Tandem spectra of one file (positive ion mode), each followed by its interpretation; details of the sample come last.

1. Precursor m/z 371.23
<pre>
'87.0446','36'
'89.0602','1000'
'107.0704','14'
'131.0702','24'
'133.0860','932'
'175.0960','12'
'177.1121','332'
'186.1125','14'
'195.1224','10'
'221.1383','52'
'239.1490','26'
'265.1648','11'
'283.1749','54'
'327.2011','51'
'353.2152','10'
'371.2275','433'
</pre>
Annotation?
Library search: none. No formula scored well. By mass alone: 89.0602 C4H9O2+. tR 3.2 min.

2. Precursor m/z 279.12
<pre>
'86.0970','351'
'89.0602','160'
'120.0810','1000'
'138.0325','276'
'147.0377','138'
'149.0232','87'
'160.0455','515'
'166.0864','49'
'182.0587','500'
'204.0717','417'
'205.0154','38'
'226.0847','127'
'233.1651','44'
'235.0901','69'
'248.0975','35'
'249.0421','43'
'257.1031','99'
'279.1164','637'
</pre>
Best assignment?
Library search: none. No formula scored well. By mass alone: 120.0810 C8H10N+, 89.0602 C4H9O2+, 86.0970 C5H12N+. tR 3.2 min.

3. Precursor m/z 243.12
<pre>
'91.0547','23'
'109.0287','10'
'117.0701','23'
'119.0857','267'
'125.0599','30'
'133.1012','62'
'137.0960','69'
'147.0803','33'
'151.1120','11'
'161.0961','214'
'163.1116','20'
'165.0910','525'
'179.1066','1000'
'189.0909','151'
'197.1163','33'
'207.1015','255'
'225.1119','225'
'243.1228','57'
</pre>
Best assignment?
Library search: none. No formula scored well. By mass alone: 119.0857 C9H11+. tR 3.2 min.

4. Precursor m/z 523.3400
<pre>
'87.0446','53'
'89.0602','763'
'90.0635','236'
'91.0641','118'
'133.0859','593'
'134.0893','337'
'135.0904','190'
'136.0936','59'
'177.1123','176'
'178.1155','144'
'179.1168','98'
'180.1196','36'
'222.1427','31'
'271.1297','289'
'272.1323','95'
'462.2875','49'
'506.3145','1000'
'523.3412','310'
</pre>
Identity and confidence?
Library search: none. No formula scored well. By mass alone: 89.0602 C4H9O2+, 87.0446 C4H7O2+. tR 3.2 min.

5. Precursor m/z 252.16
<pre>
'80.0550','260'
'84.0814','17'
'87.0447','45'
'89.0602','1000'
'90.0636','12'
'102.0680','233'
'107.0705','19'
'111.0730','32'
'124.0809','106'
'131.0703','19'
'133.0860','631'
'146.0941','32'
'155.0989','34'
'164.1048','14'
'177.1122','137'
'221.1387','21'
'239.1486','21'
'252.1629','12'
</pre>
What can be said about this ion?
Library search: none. No formula scored well. By mass alone: 89.0602 C4H9O2+. tR 3.3 min.

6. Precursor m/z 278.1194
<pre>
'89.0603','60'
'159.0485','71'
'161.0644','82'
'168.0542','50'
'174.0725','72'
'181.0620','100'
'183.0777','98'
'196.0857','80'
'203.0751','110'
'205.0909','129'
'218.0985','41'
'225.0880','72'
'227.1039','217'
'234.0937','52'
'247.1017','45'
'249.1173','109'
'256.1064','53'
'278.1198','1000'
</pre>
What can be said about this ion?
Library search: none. No formula scored well. By mass alone: 89.0603 C4H9O2+. tR 3.3 min.

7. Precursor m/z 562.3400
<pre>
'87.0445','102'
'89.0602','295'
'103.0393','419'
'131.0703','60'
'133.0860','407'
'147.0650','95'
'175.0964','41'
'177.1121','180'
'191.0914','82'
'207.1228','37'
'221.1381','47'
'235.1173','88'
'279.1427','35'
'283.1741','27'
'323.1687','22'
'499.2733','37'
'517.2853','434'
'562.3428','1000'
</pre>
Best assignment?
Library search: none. No formula scored well. By mass alone: 131.0703 C6H11O3+, 103.0393 C4H7O3+, 89.0602 C4H9O2+, 87.0445 C4H7O2+. tR 3.3 min.

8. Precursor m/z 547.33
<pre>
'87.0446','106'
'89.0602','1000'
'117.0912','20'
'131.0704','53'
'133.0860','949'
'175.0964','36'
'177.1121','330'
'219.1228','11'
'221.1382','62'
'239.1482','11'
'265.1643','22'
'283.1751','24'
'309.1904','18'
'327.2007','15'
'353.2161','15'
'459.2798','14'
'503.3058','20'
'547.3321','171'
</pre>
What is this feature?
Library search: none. No formula scored well. By mass alone: 131.0704 C6H11O3+, 89.0602 C4H9O2+, 87.0446 C4H7O2+. tR 3.3 min.

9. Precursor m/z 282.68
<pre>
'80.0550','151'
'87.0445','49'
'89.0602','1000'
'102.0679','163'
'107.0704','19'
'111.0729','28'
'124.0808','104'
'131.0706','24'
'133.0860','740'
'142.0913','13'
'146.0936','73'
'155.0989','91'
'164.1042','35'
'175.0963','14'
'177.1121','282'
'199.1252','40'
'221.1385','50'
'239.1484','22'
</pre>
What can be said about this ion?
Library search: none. No formula scored well. tR 3.3 min.

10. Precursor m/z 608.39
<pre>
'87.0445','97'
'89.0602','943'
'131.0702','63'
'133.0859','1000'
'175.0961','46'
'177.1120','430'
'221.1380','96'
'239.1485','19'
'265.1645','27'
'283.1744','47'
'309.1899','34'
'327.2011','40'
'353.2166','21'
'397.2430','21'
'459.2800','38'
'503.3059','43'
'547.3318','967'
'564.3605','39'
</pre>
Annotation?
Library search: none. No formula scored well. By mass alone: 89.0602 C4H9O2+, 87.0445 C4H7O2+. tR 3.3 min.

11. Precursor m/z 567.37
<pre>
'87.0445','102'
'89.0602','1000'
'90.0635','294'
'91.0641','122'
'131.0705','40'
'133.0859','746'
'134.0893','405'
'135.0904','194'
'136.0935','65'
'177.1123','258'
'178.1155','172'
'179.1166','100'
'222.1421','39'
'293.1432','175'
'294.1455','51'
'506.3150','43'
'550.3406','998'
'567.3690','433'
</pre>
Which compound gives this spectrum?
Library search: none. No formula scored well. By mass alone: 89.0602 C4H9O2+, 87.0445 C4H7O2+. tR 3.3 min.

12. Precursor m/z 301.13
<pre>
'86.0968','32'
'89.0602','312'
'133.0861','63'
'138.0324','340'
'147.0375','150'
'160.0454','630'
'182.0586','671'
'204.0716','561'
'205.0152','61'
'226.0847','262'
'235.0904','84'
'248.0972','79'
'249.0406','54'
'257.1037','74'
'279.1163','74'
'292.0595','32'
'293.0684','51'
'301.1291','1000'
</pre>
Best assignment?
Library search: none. No formula scored well. By mass alone: 89.0602 C4H9O2+. tR 3.4 min.

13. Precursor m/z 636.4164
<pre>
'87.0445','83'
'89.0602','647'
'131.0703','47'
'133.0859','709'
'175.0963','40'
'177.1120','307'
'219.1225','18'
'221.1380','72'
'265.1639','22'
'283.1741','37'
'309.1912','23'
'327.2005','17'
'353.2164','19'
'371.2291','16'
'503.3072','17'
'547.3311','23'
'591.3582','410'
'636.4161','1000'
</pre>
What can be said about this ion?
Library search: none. No formula scored well. By mass alone: 131.0703 C6H11O3+, 89.0602 C4H9O2+, 87.0445 C4H7O2+. tR 3.4 min.

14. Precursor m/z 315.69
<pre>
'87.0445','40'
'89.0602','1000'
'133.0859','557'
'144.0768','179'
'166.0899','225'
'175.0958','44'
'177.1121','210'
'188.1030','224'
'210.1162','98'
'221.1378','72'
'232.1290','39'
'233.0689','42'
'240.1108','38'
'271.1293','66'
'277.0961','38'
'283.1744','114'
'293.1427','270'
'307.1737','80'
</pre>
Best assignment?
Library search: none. No formula scored well. By mass alone: 89.0602 C4H9O2+. tR 3.4 min.

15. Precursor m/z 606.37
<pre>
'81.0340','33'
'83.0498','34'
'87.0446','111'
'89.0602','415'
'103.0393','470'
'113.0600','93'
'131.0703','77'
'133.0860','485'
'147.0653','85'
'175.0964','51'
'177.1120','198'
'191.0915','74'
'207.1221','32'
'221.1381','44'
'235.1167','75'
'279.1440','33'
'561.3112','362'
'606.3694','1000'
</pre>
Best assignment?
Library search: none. No formula scored well. By mass alone: 113.0600 C6H9O2+, 103.0393 C4H7O3+, 89.0602 C4H9O2+, 87.0446 C4H7O2+, 83.0498 C5H7O+. tR 3.4 min.

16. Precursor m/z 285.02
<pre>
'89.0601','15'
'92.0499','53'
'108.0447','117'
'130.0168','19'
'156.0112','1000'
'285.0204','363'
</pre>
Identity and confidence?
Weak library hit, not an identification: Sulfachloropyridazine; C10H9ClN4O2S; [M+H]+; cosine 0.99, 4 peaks. No formula scored well. tR 3.4 min.

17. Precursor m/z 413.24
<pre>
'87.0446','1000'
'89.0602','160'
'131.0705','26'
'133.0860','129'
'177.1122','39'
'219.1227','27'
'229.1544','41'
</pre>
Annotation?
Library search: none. No formula scored well. By mass alone: 89.0602 C4H9O2+, 87.0446 C4H7O2+. tR 3.4 min.

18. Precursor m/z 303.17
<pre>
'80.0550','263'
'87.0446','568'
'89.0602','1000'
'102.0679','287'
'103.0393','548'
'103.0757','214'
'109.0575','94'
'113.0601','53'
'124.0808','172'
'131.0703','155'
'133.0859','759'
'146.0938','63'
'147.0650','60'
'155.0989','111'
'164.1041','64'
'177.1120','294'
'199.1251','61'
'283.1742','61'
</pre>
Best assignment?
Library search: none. No formula scored well. By mass alone: 131.0703 C6H11O3+, 103.0757 C5H11O2+, 103.0393 C4H7O3+, 89.0602 C4H9O2+, 87.0446 C4H7O2+. tR 3.4 min.

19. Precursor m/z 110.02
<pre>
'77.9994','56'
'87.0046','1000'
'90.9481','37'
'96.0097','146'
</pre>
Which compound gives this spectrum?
Likely magnesium adduct ion: MgC2H4N3O+. tR 3.4 min.

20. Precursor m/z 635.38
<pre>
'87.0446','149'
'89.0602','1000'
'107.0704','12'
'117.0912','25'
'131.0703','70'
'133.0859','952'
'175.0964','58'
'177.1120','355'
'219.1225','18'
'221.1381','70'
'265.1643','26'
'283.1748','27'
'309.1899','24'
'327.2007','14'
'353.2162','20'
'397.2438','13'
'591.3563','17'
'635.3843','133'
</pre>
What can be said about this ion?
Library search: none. No formula scored well. By mass alone: 131.0703 C6H11O3+, 89.0602 C4H9O2+, 87.0446 C4H7O2+. tR 3.4 min.

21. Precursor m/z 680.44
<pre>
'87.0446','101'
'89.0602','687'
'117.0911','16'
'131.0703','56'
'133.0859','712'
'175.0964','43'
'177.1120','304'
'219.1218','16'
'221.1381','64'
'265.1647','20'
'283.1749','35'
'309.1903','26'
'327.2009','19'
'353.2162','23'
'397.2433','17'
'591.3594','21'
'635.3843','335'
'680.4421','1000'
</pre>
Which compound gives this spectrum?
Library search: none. No formula scored well. By mass alone: 131.0703 C6H11O3+, 89.0602 C4H9O2+, 87.0446 C4H7O2+. tR 3.4 min.

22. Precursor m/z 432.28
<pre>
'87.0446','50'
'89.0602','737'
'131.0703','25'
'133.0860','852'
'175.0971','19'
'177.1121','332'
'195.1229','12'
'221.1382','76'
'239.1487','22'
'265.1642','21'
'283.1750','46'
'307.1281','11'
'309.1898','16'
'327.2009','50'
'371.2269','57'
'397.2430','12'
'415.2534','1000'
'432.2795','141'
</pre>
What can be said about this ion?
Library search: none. No formula scored well. By mass alone: 89.0602 C4H9O2+. tR 3.5 min.

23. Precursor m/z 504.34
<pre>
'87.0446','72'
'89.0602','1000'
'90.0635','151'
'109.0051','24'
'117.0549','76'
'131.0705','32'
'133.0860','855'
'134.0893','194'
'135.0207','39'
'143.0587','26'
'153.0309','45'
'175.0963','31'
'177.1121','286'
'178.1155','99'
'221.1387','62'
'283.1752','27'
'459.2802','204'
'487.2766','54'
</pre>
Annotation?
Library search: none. No formula scored well. By mass alone: 117.0549 C5H9O3+, 89.0602 C4H9O2+, 87.0446 C4H7O2+. tR 3.5 min.

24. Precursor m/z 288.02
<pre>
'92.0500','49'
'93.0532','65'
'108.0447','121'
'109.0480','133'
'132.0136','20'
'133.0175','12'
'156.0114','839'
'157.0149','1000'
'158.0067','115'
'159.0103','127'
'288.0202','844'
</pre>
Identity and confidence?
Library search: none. No formula scored well. tR 3.5 min.

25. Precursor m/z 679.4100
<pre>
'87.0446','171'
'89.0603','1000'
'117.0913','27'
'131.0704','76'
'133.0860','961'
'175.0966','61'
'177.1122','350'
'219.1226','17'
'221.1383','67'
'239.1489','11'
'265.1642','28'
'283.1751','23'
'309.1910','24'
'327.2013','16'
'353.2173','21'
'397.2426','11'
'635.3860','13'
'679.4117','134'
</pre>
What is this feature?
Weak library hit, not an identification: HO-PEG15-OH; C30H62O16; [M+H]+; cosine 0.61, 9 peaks. No formula scored well. By mass alone: 131.0704 C6H11O3+, 89.0603 C4H9O2+, 87.0446 C4H7O2+. tR 3.5 min.

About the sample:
Organism: Homo sapiens
Acquired on: Q Exactive
Run details: material: feces; method: Q Exactive
Project: AMG SeedGrant
